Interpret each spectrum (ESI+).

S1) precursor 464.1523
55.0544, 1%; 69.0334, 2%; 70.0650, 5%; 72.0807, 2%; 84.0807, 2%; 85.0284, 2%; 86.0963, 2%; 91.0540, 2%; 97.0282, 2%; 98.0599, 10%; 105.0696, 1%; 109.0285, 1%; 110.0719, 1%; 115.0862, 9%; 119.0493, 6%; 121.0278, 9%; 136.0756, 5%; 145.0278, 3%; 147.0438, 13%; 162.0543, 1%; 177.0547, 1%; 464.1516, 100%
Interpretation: By mass alone: 136.0756 C8H10NO+, 115.0862 C5H11N2O+, 109.0285 C6H5O2+, 105.0696 C8H9+, 98.0599 C5H8NO+, 97.0282 C5H5O2+, 91.0540 C7H7+, 86.0963 C5H12N+, 85.0284 C4H5O2+, 84.0807 C5H10N+, 72.0807 C4H10N+, 70.0650 C4H8N+, 69.0334 C4H5O+, 55.0544 C4H7+. Possible markers: 136.0756 (tyrosine immonium), 91.0540 (benzyl or tropylium), 86.0963 (leucine or isoleucine immonium). Candidate ion formulas, none certain: C18H30N3O7S2+ 0.20. Collision energy 27.5.

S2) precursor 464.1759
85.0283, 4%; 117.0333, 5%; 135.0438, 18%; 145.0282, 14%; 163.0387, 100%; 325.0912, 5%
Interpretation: Tentatively O=C(C=Cc1ccc(O)c(O)c1)OCC1OC(OCC(O)C(O)CO)C(O)C(O)C1O or a related isomer (C19H26O12, [M+NH4]+). Likely class: Fatty Acyls. Collision energy 27.5.
Structure candidates for C19H26O12 [M+NH4]+, most likely first: 0.52 O=C(C=Cc1ccc(O)c(O)c1)OCC1OC(OCC(O)C(O)CO)C(O)C(O)C1O | 0.48 something else
Fragment ions: 163.0387 C9H7O3+ | 145.0282 C9H5O2+ | 135.0438 C8H7O2+ | 117.0333 C8H5O+ | 85.0283 C4H5O2+

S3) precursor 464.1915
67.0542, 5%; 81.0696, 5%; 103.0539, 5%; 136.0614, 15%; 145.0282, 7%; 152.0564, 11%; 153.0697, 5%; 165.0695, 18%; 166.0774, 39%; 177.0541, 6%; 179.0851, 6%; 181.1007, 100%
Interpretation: By mass alone: 136.0614 C5H6N5+, 81.0696 C6H9+. Collision energy 27.5.

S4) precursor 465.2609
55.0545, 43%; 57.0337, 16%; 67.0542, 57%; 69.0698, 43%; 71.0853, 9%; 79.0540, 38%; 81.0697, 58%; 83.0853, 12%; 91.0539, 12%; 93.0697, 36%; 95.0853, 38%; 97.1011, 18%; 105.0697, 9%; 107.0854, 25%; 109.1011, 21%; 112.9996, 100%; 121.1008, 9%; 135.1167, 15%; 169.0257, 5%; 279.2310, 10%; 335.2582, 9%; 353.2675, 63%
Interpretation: Tentatively the lipid PA 19:1 (C22H41O8P, [M+H]+). Collision energy 27.5.
Fragment ions: 353.2675 C21H37O4+ | 335.2582 C21H35O3+ | 279.2310 C18H31O2+ | 169.0257 C4H10O5P+ | 135.1167 C10H15+ | 121.1008 C9H13+ | 112.9996 CH6O4P+ | 109.1011 C8H13+ | 107.0854 C8H11+ | 105.0697 C8H9+ | 97.1011 C7H13+ | 95.0853 C7H11+ | 93.0697 C7H9+ | 91.0539 C7H7+ | 83.0853 C6H11+ | 81.0697 C6H9+ | 79.0540 C6H7+ | 71.0853 C5H11+ | 69.0698 C5H9+ | 67.0542 C5H7+ | 57.0337 C3H5O+ | 55.0545 C4H7+

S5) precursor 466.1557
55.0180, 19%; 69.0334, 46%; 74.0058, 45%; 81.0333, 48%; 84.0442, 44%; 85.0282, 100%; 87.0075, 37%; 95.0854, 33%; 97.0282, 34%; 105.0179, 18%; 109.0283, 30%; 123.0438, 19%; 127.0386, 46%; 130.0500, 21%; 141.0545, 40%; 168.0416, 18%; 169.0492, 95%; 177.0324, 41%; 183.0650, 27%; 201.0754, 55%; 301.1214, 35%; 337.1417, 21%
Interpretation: Tentative composition C18H28NO13+. Collision energy 27.5.
Fragment ions: 201.0754 C9H13O5+ | 183.0650 C9H11O4+ | 169.0492 C8H9O4+ | 168.0416 C8H8O4+• | 141.0545 C7H9O3+ | 127.0386 C6H7O3+ | 123.0438 C7H7O2+ | 109.0283 C6H5O2+ | 105.0179 C3H5O4+ | 97.0282 C5H5O2+ | 95.0854 C7H11+ | 87.0075 C3H3O3+ | 85.0282 C4H5O2+ | 81.0333 C5H5O+ | 69.0334 C4H5O+ | 55.0180 C3H3O+

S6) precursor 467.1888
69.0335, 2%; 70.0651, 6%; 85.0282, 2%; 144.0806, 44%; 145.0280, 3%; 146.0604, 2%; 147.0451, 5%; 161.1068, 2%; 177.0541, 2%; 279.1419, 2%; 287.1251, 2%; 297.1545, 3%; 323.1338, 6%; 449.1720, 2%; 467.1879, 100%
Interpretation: By mass alone: 144.0806 C10H10N+, 70.0651 C4H8N+. Collision energy 27.5.

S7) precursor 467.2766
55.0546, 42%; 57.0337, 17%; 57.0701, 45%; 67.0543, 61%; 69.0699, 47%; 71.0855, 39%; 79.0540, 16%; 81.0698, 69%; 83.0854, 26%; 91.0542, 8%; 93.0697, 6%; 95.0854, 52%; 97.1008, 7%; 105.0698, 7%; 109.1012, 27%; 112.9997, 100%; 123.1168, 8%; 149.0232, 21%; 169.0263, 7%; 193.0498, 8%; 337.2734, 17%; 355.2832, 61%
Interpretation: Tentative composition C22H44O8P+. Collision energy 27.5.
Structure candidates for C22H43O8P [M+H]+, most likely first: 0.21 CCCCCCCCCCCCCCCC(=O)OCC(COP(=O)(O)OC)OC(C)=O | 0.07 CCCCCCCCCCCCCCCC(=O)OC(COC(C)=O)COP(=O)(O)OC | 0.72 something else
Fragment ions: 355.2832 C21H39O4+ | 337.2734 C21H37O3+ | 193.0498 C10H9O4+ | 169.0263 C4H10O5P+ | 149.0232 C8H5O3+ | 123.1168 C9H15+ | 112.9997 CH6O4P+ | 109.1012 C8H13+ | 105.0698 C8H9+ | 97.1008 C7H13+ | 95.0854 C7H11+ | 93.0697 C7H9+ | 91.0542 C7H7+ | 83.0854 C6H11+ | 81.0698 C6H9+ | 79.0540 C6H7+ | 71.0855 C5H11+ | 69.0699 C5H9+ | 67.0543 C5H7+ | 57.0701 C4H9+ | 57.0337 C3H5O+ | 55.0546 C4H7+

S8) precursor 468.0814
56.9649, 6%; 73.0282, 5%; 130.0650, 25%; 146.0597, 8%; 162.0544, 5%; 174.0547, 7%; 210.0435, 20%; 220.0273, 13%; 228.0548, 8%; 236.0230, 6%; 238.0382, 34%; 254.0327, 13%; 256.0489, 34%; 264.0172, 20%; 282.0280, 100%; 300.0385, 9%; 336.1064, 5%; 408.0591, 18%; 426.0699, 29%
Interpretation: Mass differences fit C2H2O to 426.0699, C2H4O2 to 408.0591. By mass alone: 130.0650 C9H8N+. Possible markers: 130.0650 (indole methylene). Candidate ion formulas, none certain: C22H20ClNNaO7+ 0.09. Collision energy 27.5.

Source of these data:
Study organism: Zea mays
Acquired on: Q Exactive
Project: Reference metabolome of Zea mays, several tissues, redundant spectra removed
